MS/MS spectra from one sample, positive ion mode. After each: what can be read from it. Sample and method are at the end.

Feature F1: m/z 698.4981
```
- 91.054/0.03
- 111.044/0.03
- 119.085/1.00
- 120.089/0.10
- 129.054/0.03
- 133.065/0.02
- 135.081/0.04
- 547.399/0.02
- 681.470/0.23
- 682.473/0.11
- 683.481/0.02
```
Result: Likely formula C42H64O7 ([M+NH4]+, ion C42H68NO7+). tR 1190 s.
Annotated peaks: m/z 681.470 C42H65O7+ loss of NH3 | m/z 119.085 C9H11+
Chance of each structure for C42H64O7 [M+NH4]+: CCCCCCCCCCCCCCCCCC(=O)OCC(O)C1OC(c2ccc(C)c(C)c2)OC2COC(c3ccc(C)c(C)c3)OC21, p=33% | other, p=67%

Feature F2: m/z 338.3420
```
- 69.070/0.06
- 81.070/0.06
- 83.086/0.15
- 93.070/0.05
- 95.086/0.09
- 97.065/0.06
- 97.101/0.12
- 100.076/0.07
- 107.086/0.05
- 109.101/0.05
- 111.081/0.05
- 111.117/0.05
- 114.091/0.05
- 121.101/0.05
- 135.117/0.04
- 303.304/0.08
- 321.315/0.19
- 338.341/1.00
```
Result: Likely formula C22H43NO ([M+H]+, ion C22H44NO+). tR 1039 s.
Annotated peaks: m/z 338.341 C22H44NO+ (precursor) | m/z 321.315 C22H41O+ loss of NH3 | m/z 303.304 C22H39+ loss of H2O + NH3 | m/z 135.117 C10H15+ | m/z 121.101 C9H13+ | m/z 114.091 C6H12NO+ | m/z 111.117 C8H15+ | m/z 111.081 C7H11O+ | m/z 109.101 C8H13+ | m/z 107.086 C8H11+ | m/z 100.076 C5H10NO+ | m/z 97.101 C7H13+ | m/z 97.065 C6H9O+ | m/z 95.086 C7H11+ | m/z 93.070 C7H9+ | m/z 83.086 C6H11+ | m/z 81.070 C6H9+ | m/z 69.070 C5H9+

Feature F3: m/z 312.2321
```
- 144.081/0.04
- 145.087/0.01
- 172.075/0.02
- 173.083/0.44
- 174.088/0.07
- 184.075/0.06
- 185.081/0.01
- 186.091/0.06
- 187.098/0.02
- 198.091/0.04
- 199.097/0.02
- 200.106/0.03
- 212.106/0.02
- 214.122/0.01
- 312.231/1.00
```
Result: [M+H]+ of C21H29NO; a weak lead is CCCCCCCCC=CCc1[nH]c2ccccc2c(=O)c1C or something close to it. tR 724 s.
Annotated peaks: m/z 312.231 C21H30NO+ (precursor) | m/z 200.106 C13H14NO+ | m/z 198.091 C13H12NO+ | m/z 186.091 C12H12NO+ | m/z 184.075 C12H10NO+ | m/z 173.083 C11H11NO+• | m/z 172.075 C11H10NO+ | m/z 144.081 C10H10N+
Chance of each structure for C21H29NO [M+H]+: CCCCCCCCC=CCc1[nH]c2ccccc2c(=O)c1C, p=56% | CCCCCCCC=CCCc1cc(=O)c2ccccc2n1C (in silico), p=4% | other, p=40%

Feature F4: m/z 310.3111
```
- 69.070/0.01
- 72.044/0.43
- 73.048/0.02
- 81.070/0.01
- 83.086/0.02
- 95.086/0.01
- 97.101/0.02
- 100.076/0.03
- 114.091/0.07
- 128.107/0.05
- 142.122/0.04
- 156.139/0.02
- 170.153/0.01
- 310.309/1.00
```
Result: Probably FA 18:1 amide of dimethylamine, C20H39NO, as [M+H]+. tR 969 s.
Annotated peaks: m/z 310.309 C20H40NO+ (precursor) | m/z 156.139 C9H18NO+ | m/z 142.122 C8H16NO+ | m/z 128.107 C7H14NO+ | m/z 114.091 C6H12NO+ | m/z 100.076 C5H10NO+ | m/z 97.101 C7H13+ | m/z 83.086 C6H11+ | m/z 72.044 C3H6NO+

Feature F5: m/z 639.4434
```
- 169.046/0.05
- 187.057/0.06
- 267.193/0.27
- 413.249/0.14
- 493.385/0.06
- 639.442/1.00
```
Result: [M+Na]+ of C34H64O9; a weak lead is CCCCCCCCCCCC(CC(=O)O)OC(=O)CC(CCCCCCCCCCC)OC1OC(C)C(O)C(O)C1O or something close to it. Likely class: Fatty Acyls. tR 1072 s.
Annotated peaks: m/z 639.442 C34H64NaO9+ (precursor) | m/z 493.385 C28H54NaO5+ | m/z 413.249 C20H38NaO7+ | m/z 267.193 C14H28NaO3+ | m/z 187.057 C6H12NaO5+ | m/z 169.046 C6H10NaO4+
Chance of each structure for C34H64O9 [M+Na]+: CCCCCCCCCCCC(CC(=O)O)OC(=O)CC(CCCCCCCCCCC)OC1OC(C)C(O)C(O)C1O, p=60% | other, p=40%

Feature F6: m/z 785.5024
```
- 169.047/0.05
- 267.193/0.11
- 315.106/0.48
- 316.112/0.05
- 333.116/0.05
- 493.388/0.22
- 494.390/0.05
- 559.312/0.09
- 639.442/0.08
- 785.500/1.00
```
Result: Likely CCCCCCCCCCCC(CC(=O)O)OC(=O)CC(CCCCCCCCCCC)OC1OC(C)C(O)C(O)C1OC1OC(C)C(O)C(O)C1O or a close isomer (C40H74O13, [M+Na]+). tR 1006 s.
Annotated peaks: m/z 785.500 C40H74NaO13+ (precursor) | m/z 559.312 C28H47O11+ | m/z 333.116 C12H22NaO9+ | m/z 315.106 C12H20NaO8+ | m/z 267.193 C14H28NaO3+ | m/z 169.047 C6H10NaO4+
Chance of each structure for C40H74O13 [M+Na]+: CCCCCCCCCCCC(CC(=O)O)OC(=O)CC(CCCCCCCCCCC)OC1OC(C)C(O)C(O)C1OC1OC(C)C(O)C(O)C1O, p=72% | other, p=28%

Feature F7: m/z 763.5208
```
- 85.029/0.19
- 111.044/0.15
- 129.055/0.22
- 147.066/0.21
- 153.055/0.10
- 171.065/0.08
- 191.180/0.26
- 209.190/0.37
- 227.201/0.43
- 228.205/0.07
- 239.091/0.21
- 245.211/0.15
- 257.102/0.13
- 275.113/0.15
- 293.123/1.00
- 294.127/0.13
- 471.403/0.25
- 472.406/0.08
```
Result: [M+H]+ of C40H74O13; a weak lead is CCCCCCCCCCCC(CC(=O)O)OC(=O)CC(CCCCCCCCCCC)OC1OC(C)C(O)C(O)C1OC1OC(C)C(O)C(O)C1O or something close to it. tR 1007 s.
Annotated peaks: m/z 471.403 C28H55O5+ | m/z 293.123 C12H21O8+ | m/z 275.113 C12H19O7+ | m/z 257.102 C12H17O6+ | m/z 245.211 C14H29O3+ | m/z 239.091 C12H15O5+ | m/z 227.201 C14H27O2+ | m/z 209.190 C14H25O+ | m/z 191.180 C14H23+ | m/z 171.065 C8H11O4+ | m/z 153.055 C8H9O3+ | m/z 147.066 C6H11O4+ | m/z 129.055 C6H9O3+ | m/z 111.044 C6H7O2+ | m/z 85.029 C4H5O2+
Chance of each structure for C40H74O13 [M+H]+: CCCCCCCCCCCC(CC(=O)O)OC(=O)CC(CCCCCCCCCCC)OC1OC(C)C(O)C(O)C1OC1OC(C)C(O)C(O)C1O, p=55% | other, p=45%

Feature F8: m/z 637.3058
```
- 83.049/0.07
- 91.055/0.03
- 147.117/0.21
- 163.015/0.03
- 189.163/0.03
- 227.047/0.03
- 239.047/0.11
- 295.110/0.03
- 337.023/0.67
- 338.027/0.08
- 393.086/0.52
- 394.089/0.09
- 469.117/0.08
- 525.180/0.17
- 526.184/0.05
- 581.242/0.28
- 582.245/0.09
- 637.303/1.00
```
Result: Tentative composition C33H51O8P2+. tR 922 s.
Annotated peaks: m/z 637.303 C33H51O8P2+ (precursor) | m/z 581.242 C29H43O8P2+ loss of C4H8 | m/z 525.180 C25H35O8P2+ | m/z 469.117 C21H27O8P2+ | m/z 393.086 C15H23O8P2+ | m/z 337.023 C11H15O8P2+ | m/z 295.110 C15H20O4P+ | m/z 239.047 C11H12O4P+ | m/z 189.163 C14H21+ | m/z 163.015 C5H8O4P+ | m/z 147.117 C11H15+ | m/z 91.055 C7H7+ | m/z 83.049 C5H7O+
Chance of each structure for C33H50O8P2 [M+H]+: CC(C)(C)c1ccc(OP2(=O)OCC3(CO2)COP(=O)(Oc2ccc(C(C)(C)C)cc2C(C)(C)C)OC3)c(C(C)(C)C)c1, p=47% | other, p=53%

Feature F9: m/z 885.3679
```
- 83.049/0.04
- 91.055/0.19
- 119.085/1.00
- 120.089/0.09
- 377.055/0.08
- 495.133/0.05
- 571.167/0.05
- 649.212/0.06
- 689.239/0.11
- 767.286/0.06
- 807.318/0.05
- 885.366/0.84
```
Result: [M+H]+ of C53H58O8P2; best candidate, uncertain: CC(C)(c1ccccc1)c1ccc(OP2(=O)OCC3(CO2)COP(=O)(Oc2ccc(C(C)(C)c4ccccc4)cc2C(C)(C)c2ccccc2)OC3)c(C(C)(C)c2ccccc2)c1. This scan alone may not settle the call. tR 1053 s.
Annotated peaks: m/z 885.366 C53H59O8P2+ (precursor) | m/z 807.318 C47H53O8P2+ loss of C6H6 | m/z 767.286 C51H45O3P2+ | m/z 571.167 C36H28O5P+ | m/z 495.133 C23H29O8P2+ | m/z 377.055 C14H19O8P2+ | m/z 119.085 C9H11+ | m/z 91.055 C7H7+ | m/z 83.049 C5H7O+
Chance of each structure for C53H58O8P2 [M+H]+: CC(C)(c1ccccc1)c1ccc(OP2(=O)OCC3(CO2)COP(=O)(Oc2ccc(C(C)(C)c4ccccc4)cc2C(C)(C)c2ccccc2)OC3)c(C(C)(C)c2ccccc2)c1, p=52% | other, p=48%

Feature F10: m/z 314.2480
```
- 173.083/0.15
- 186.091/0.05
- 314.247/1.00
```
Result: [M+H]+ of C21H31NO; a weak lead is 3-methyl-2-undecyl-1H-quinolin-4-one, CCCCCCCCCCCc1[nH]c2ccccc2c(=O)c1C or something close to it. Likely class: Quinolines and derivatives. tR 759 s.
Annotated peaks: m/z 314.247 C21H32NO+ (precursor) | m/z 186.091 C12H12NO+ | m/z 173.083 C11H11NO+•
Chance of each structure for C21H31NO [M+H]+: 3-methyl-2-undecyl-1H-quinolin-4-one, CCCCCCCCCCCc1[nH]c2ccccc2c(=O)c1C, p=59% | 1-methyl-2-undecylquinolin-4-one, CCCCCCCCCCCc1cc(=O)c2ccccc2n1C, p=12% | other, p=29%

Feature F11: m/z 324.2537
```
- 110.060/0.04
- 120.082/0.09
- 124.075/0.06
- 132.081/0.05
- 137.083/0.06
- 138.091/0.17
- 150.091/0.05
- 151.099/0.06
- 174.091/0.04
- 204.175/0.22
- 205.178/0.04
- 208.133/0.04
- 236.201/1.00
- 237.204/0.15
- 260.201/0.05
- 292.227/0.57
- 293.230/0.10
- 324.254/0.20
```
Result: Tentative composition C19H34NO3+. tR 733 s.
Annotated peaks: m/z 324.254 C19H34NO3+ (precursor) | m/z 292.227 C18H30NO2+ loss of CH4O | m/z 260.201 C17H26NO+ loss of C2H8O2 | m/z 236.201 C15H26NO+ loss of C4H8O2 | m/z 204.175 C14H22N+ | m/z 150.091 C9H12NO+ | m/z 138.091 C8H12NO+ | m/z 132.081 C9H10N+ | m/z 124.075 C7H10NO+

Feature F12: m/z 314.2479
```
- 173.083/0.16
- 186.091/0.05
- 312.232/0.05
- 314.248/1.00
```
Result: [M+H]+ of C21H31NO; a weak lead is 3-methyl-2-undecyl-1H-quinolin-4-one, CCCCCCCCCCCc1[nH]c2ccccc2c(=O)c1C or something close to it. tR 757 s.
Annotated peaks: m/z 314.248 C21H32NO+ (precursor) | m/z 186.091 C12H12NO+ | m/z 173.083 C11H11NO+•
Chance of each structure for C21H31NO [M+H]+: 3-methyl-2-undecyl-1H-quinolin-4-one, CCCCCCCCCCCc1[nH]c2ccccc2c(=O)c1C, p=69% | other, p=31%

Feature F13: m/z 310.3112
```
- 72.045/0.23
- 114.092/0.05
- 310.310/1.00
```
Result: Likely formula C20H39NO ([M+H]+, ion C20H40NO+). tR 985 s.
Annotated peaks: m/z 310.310 C20H40NO+ (precursor) | m/z 114.092 C6H12NO+ | m/z 72.045 C3H6NO+

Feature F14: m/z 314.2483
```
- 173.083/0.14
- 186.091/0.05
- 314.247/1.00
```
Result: [M+H]+ of C21H31NO; a weak lead is 3-methyl-2-undecyl-1H-quinolin-4-one, CCCCCCCCCCCc1[nH]c2ccccc2c(=O)c1C or something close to it. Likely class: Quinolines and derivatives. tR 758 s.
Annotated peaks: m/z 314.247 C21H32NO+ (precursor) | m/z 186.091 C12H12NO+ | m/z 173.083 C11H11NO+•
Chance of each structure for C21H31NO [M+H]+: 3-methyl-2-undecyl-1H-quinolin-4-one, CCCCCCCCCCCc1[nH]c2ccccc2c(=O)c1C, p=59% | 1-methyl-2-undecylquinolin-4-one, CCCCCCCCCCCc1cc(=O)c2ccccc2n1C, p=12% | other, p=29%

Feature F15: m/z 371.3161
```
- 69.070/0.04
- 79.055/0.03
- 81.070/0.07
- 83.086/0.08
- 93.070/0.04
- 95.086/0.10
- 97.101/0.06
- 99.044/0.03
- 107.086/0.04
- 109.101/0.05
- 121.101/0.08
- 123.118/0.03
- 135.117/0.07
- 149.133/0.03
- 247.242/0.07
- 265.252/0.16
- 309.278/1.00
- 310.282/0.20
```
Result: [M+H]+ of C22H42O4; a weak lead is 2-(2-hydroxyethoxy)ethyl (Z)-octadec-9-enoate, CCCCCCCCC=CCCCCCCCC(=O)OCCOCCO or something close to it. tR 947 s.
Annotated peaks: m/z 309.278 C20H37O2+ loss of C2H6O2 | m/z 265.252 C18H33O+ | m/z 135.117 C10H15+ | m/z 121.101 C9H13+ | m/z 109.101 C8H13+ | m/z 107.086 C8H11+ | m/z 97.101 C7H13+ | m/z 95.086 C7H11+ | m/z 93.070 C7H9+ | m/z 83.086 C6H11+ | m/z 81.070 C6H9+
Chance of each structure for C22H42O4 [M+H]+: 2-(2-hydroxyethoxy)ethyl (Z)-octadec-9-enoate, CCCCCCCCC=CCCCCCCCC(=O)OCCOCCO, p=57% | other, p=43%

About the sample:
Organism: Burkholderia
Mass spectrometer: impact
Extract: solid-phase extraction
Strain: Burkholderia multivorans CF-1
Medium: LB
Time: 48 h
Study: Burkholderia trimethoprim LB
